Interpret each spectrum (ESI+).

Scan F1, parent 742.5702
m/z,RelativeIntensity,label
184.0742,10000,
742.5740,1526,C42H81NO7P+ precursor
97.9977,1254,
603.5317,1254,C39H71O4+
315.1862,1169,
542.5140,1119,C33H68NO4+
659.5258,1034,
564.3893,1017,
193.1933,966,
337.2818,949,
738.4926,949,
169.0390,932,
605.5449,932,
204.1844,916,
502.3478,916,
602.5444,864,
132.1058,847,
421.2386,847,
599.5309,847,
601.5269,847,
279.2766,831,
701.4527,831,
282.2777,814,C18H36NO+
330.4029,814,
99.0098,797,
185.0799,779,
60.0024,763,
429.3760,763,
Call: Ion formula probably C42H81NO7P+. This scan alone may not settle the call. Estimated probability 0.70. Elutes at 764 s.

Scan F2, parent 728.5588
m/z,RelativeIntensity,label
184.0737,10000,
339.2885,7236,C21H39O3+
337.2718,5049,C21H37O3+
589.5608,3521,
338.2722,2444,
392.2928,2412,
107.0866,1639,
390.2787,1560,
340.2942,1495,
125.0017,1399,
265.2540,1350,C18H33O+
186.7876,1238,
111.1173,1222,C8H15+
186.9072,1190,
364.2968,1141,C19H43NO3P+
137.1313,1125,C10H17+
233.2399,1093,
216.0929,1077,
587.5504,1077,C36H76O3P+
184.1104,1029,C6H19NO3P+
185.0800,1013,
121.1010,997,C9H13+
425.3162,997,C25H46O3P+
367.3367,981,C27H43+
540.3403,981,
111.1328,964,
191.1852,948,
585.5350,948,C36H74O3P+
Call: Ion formula probably C41H79NO7P+. Likely class: Glycerophospholipids. Estimated probability 0.75. Elutes at 785 s.

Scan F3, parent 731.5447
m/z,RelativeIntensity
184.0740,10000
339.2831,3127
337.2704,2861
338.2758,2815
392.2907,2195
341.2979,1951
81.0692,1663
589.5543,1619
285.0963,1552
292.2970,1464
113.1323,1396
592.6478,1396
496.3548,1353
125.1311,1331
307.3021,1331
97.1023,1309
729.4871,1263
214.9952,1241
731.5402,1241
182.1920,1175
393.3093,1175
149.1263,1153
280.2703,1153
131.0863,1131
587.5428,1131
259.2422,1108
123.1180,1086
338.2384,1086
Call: Fragments with one fitting formula: 131.0863 C10H11+, 113.1323 C8H17+, 81.0692 C6H9+. Formula: undetermined. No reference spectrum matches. Elutes at 762 s.

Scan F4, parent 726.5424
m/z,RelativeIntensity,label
337.2745,10000,C21H37O3+
184.0747,6152,
392.2905,3220,C20H43NO4P+
339.2869,2881,C21H39O3+
123.1171,2566,C9H15+
338.2865,2566,
121.0995,2277,
543.4420,2252,C35H59O4+
359.2574,2155,C23H35O3+
585.5355,2107,C36H74O3P+
113.1304,1937,
109.1010,1840,C8H13+
586.5295,1840,C35H73NO3P+
589.5541,1816,C39H73O3+
255.7371,1719,
85.0713,1622,
460.2868,1622,
163.1800,1549,
200.1231,1549,
164.0075,1526,
365.3180,1526,
139.1100,1428,
86.1011,1404,
390.2853,1404,
106.0784,1356,
346.2557,1356,
560.5142,1356,C33H71NO3P+
263.2373,1283,C18H31O+
Call: Ion C41H77NO7P+, likely [M+H]+ of C41H76NO7P; structure open. Likely class: Glycerophospholipids. Estimated probability 0.75. Elutes at 758 s.

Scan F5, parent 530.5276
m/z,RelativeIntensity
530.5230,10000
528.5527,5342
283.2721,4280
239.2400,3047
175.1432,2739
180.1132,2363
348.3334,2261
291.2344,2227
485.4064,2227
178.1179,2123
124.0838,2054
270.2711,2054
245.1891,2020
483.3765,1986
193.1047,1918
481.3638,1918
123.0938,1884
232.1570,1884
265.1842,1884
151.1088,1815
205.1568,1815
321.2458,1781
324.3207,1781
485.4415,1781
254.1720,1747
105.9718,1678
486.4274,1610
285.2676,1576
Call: Ion formula probably C34H69NNaO+. This ion alone may not settle the call. Some main peaks are unassigned, so the spectrum may be mixed. Elutes at 766 s.

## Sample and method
Study organism: Pseudomonas aeruginosa group
Instrument: maXis
Material: sputum (uncultured)
Health: cystic fibrosis
Title: WinCF pH Experiments
